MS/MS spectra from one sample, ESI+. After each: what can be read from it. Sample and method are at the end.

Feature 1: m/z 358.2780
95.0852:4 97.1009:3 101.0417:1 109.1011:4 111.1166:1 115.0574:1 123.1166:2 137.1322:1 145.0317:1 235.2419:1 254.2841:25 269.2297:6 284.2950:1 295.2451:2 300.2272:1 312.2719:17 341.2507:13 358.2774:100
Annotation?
Ion C20H40NO2S+, likely [M+H]+ of C20H39NO2S; structure open. It comes off at 23.7 min.
Ranked candidates for C20H39NO2S [M+H]+: CCCCCCCCCCCCCCCCC1NC(C(=O)O)CS1 (in silico), p=0.19 | not listed, p=0.81

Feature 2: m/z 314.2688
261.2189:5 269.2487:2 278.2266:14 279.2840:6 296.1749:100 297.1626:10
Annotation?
Ion formula probably C18H36NO3+. Much of the strong signal is not assigned to this ion. It comes off at 10.2 min.

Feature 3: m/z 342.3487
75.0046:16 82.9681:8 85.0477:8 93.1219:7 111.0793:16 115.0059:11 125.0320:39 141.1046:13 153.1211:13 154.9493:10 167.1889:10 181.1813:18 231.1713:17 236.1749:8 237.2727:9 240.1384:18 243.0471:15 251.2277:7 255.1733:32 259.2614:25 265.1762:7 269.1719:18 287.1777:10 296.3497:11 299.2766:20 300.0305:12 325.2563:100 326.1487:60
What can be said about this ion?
Not annotated. It comes off at 29.5 min.

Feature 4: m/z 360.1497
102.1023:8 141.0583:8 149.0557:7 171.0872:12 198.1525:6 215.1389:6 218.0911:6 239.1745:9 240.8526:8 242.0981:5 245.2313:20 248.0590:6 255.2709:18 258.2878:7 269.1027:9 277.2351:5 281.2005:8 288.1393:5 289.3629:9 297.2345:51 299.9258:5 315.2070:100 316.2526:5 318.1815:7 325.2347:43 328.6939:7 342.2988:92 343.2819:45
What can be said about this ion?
Small ions: 171.0872 C6H11N4O2+, 102.1023 C4H12N3+. It comes off at 2.9 min.

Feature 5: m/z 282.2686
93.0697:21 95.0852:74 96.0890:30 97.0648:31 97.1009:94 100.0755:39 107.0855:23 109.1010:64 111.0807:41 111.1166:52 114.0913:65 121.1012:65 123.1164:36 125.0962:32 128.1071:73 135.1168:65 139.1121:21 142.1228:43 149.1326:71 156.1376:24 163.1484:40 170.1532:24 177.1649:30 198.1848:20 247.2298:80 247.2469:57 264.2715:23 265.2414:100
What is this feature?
Mass differences fit NH3 to 265.2414. It comes off at 22.6 min.

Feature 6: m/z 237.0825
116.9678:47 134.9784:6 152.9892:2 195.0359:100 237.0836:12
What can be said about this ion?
Probably not a sample metabolite as such: calcium adduct ion, CaC8H21O3S+. It comes off at 30.9 min.

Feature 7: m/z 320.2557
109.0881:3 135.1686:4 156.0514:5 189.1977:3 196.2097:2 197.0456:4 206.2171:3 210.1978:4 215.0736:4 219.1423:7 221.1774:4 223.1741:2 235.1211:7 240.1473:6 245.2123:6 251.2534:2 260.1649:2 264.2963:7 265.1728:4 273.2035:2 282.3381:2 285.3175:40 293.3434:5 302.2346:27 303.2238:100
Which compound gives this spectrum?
The ion is C18H35NNaO2+. This ion alone may not settle the call. Much of the strong signal is not assigned to this ion. It comes off at 25.9 min.

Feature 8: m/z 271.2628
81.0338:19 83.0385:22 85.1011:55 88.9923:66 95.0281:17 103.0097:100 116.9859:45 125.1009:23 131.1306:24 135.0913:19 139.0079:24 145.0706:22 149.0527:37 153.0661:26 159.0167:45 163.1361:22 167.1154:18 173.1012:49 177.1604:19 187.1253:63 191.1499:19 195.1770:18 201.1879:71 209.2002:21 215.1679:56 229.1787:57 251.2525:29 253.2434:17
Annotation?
Ion formula probably C17H35O2+. Much of the strong signal is not assigned to this ion. It comes off at 36.1 min.

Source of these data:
Organism or sample type: Homo sapiens
Instrument: LTQ Orbitrap Velos
Run details: method: lipidomics, positive mode; treatment: icMERS-CoV infection; material: Calu-3 2B4 cells; time: 3 hours
Project: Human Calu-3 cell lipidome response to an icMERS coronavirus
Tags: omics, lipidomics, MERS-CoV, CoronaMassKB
